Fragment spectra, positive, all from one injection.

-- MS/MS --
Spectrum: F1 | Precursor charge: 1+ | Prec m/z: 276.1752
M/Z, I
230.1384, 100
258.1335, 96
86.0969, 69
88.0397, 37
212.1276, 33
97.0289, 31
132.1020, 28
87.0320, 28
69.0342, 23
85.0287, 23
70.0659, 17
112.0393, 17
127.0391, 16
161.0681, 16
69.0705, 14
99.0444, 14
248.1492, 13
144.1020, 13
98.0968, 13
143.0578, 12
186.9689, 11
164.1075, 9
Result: Likely inorganic or metal-containing ion. This scan alone may not settle the call. (p = 0.78). Elutes at 27 s.

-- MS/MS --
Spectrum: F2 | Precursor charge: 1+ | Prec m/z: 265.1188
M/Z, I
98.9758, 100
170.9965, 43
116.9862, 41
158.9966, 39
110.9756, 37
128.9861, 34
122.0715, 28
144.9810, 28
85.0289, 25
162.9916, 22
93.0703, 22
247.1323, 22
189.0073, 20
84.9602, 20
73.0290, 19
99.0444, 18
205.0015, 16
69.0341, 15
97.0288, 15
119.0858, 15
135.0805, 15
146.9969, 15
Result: The ion is C13H17N2O4+. This scan alone may not settle the call. Elutes at 25 s.

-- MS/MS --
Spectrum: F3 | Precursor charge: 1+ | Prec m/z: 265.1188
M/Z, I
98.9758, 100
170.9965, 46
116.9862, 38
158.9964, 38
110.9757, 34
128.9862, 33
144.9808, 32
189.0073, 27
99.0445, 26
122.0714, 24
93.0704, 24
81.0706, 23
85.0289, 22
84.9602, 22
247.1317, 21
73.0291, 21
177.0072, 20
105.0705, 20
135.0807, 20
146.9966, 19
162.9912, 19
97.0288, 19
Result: The ion is C13H17N2O4+. This scan alone may not settle the call. Elutes at 25 s.

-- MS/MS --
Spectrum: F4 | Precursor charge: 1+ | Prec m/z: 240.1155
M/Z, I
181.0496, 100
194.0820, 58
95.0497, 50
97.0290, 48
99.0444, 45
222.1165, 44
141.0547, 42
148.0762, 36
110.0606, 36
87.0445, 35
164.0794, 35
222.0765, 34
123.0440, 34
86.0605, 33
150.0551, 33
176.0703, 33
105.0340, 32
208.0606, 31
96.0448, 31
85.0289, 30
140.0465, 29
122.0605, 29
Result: Likely metal adduct ion. This scan alone may not settle the call. (p = 0.69). Elutes at 27 s.

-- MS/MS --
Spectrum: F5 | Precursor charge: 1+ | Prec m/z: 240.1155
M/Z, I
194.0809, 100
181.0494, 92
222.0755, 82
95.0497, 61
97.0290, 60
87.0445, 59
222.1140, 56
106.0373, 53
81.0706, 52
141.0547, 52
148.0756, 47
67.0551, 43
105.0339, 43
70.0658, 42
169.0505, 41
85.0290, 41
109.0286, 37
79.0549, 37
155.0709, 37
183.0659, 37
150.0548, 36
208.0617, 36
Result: Likely metal adduct ion. This scan alone may not settle the call. (p = 0.69). Elutes at 26 s.

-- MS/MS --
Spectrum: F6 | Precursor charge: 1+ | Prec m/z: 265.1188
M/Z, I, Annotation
98.9758, 100, 
170.9964, 45, 
99.0444, 41, C5H7O2+
116.9861, 38, 
128.9861, 36, 
247.1319, 36, 
122.0714, 35, 
85.0288, 35, C4H5O2+
93.0703, 33, C7H9+
110.9755, 31, 
158.9965, 31, 
73.0290, 30, C3H5O2+
109.0651, 28, C7H9O+
144.9810, 28, 
81.0704, 27, C6H9+
95.0860, 25, C7H11+
119.0858, 24, C9H11+
205.1225, 24, 
105.0703, 24, C8H9+
71.0498, 23, C4H7O+
67.0548, 23, C5H7+
95.0494, 23, C6H7O+
Result: The ion is C13H17N2O4+. This scan alone may not settle the call. (p = 0.91). Elutes at 27 s.

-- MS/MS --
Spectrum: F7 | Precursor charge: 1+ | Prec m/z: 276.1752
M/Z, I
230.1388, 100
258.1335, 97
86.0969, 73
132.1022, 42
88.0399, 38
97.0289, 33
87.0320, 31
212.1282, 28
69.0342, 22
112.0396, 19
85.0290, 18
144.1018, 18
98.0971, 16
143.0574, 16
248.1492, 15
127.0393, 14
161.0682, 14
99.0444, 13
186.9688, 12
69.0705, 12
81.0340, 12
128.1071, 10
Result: Likely inorganic or metal-containing ion. This scan alone may not settle the call. (p = 0.78). Elutes at 26 s.

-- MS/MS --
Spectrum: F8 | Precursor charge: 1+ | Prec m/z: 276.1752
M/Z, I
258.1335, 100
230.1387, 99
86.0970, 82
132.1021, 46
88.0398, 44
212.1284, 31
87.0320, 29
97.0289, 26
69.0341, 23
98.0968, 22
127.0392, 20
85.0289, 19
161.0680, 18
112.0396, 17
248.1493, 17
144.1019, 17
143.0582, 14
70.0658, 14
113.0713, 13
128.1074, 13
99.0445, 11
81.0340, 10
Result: Likely inorganic or metal-containing ion. This scan alone may not settle the call. (p = 0.78). Elutes at 24 s.

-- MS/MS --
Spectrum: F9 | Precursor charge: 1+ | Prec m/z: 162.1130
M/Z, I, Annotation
70.0658, 100, C4H8N+ loss of C3H8O3
162.1122, 42, C7H16NO3+ (precursor)
74.0606, 24, C3H8NO+ loss of C4H8O2
72.0450, 20, C3H6NO+ loss of C4H10O2
102.0916, 20, C5H12NO+ loss of C2H4O2
120.0810, 19, 
98.0604, 18, C5H8NO+ loss of C2H8O2
84.9602, 17, 
85.0289, 16, C4H5O2+ loss of C3H11NO
144.1020, 15, C7H14NO2+ loss of H2O
60.0451, 14, C2H6NO+
144.0652, 14, 
84.0449, 14, C4H6NO+ loss of C3H10O2
103.0395, 13, C4H7O3+ loss of C3H9N
119.0180, 13, 
88.0763, 13, C4H10NO+ loss of C3H6O2
86.0604, 13, C4H8NO+ loss of C3H8O2
58.0658, 12, C3H8N+
85.0654, 12, C5H9O+ loss of C2H7NO2
73.0290, 12, C3H5O2+ loss of C4H11NO
126.0915, 11, C7H12NO+ loss of 2 H2O
98.9758, 11, 
Result: The ion is C7H16NO3+. This scan alone may not settle the call. (p = 0.97). Elutes at 26 s.

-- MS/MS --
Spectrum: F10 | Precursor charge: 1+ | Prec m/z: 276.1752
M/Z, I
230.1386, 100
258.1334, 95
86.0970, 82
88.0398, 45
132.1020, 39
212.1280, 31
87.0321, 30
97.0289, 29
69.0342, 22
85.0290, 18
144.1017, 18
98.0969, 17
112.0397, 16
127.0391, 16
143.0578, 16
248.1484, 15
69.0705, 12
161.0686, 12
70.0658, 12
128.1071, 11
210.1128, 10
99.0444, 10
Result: Likely inorganic or metal-containing ion. This scan alone may not settle the call. (p = 0.78). Elutes at 25 s.

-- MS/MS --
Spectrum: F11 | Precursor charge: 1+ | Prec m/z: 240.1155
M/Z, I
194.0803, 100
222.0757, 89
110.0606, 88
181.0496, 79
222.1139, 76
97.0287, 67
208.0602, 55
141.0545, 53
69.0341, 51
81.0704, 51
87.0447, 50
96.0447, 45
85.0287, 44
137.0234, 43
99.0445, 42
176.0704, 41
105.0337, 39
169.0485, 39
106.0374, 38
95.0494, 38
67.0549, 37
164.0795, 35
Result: Likely metal adduct ion. This scan alone may not settle the call. (p = 0.69). Elutes at 27 s.

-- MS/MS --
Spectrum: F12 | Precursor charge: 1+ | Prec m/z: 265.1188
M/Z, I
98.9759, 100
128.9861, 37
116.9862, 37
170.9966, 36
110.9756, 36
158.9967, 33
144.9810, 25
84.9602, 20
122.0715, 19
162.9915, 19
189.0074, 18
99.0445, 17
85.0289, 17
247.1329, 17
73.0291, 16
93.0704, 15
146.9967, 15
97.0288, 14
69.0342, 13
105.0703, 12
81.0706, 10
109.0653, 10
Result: The ion is C13H17N2O4+. This scan alone may not settle the call. Some main peaks are unassigned, so the spectrum may be mixed. Elutes at 24 s.

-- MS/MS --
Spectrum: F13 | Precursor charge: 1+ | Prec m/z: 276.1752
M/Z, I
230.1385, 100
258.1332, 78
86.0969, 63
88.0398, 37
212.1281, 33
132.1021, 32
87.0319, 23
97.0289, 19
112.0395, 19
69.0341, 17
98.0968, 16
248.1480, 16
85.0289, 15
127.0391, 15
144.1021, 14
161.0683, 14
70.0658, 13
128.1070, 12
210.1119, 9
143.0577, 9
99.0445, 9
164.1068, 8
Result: Likely inorganic or metal-containing ion. This scan alone may not settle the call. (p = 0.78). Elutes at 25 s.

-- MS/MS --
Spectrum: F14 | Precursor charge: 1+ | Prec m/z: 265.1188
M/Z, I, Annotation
98.9758, 100, 
116.9862, 46, 
170.9965, 46, 
110.9756, 41, 
99.0446, 39, C5H7O2+
158.9964, 32, 
93.0703, 32, C7H9+
128.9861, 32, 
144.9807, 30, 
95.0497, 29, C6H7O+
122.0715, 28, 
81.0705, 25, C6H9+
247.1325, 25, 
73.0291, 24, C3H5O2+
85.0291, 23, C4H5O2+
119.0856, 23, C9H11+
97.0286, 23, C5H5O2+
95.0858, 23, C7H11+
135.0806, 22, C9H11O+
109.0648, 21, C7H9O+
189.0077, 21, 
162.9913, 21, 
Result: The ion is C13H17N2O4+. This scan alone may not settle the call. (p = 0.91). Elutes at 26 s.

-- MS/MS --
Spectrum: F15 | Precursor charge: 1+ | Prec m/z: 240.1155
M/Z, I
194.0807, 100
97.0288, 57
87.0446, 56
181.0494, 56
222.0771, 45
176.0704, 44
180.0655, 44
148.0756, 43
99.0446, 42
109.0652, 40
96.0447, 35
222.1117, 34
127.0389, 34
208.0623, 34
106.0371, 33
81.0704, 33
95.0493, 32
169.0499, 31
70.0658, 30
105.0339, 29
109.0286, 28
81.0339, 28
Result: Likely metal adduct ion. This scan alone may not settle the call. (p = 0.69). Elutes at 25 s.

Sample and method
Source given for the study: chemicals
MS platform: Q Exactive Plus
Time: 10080 min
Dose: 0.01 uM
Material: hydroxybupropion
Setting: Metal surface
Title: Swabbing Project Massive Documents data
Keywords: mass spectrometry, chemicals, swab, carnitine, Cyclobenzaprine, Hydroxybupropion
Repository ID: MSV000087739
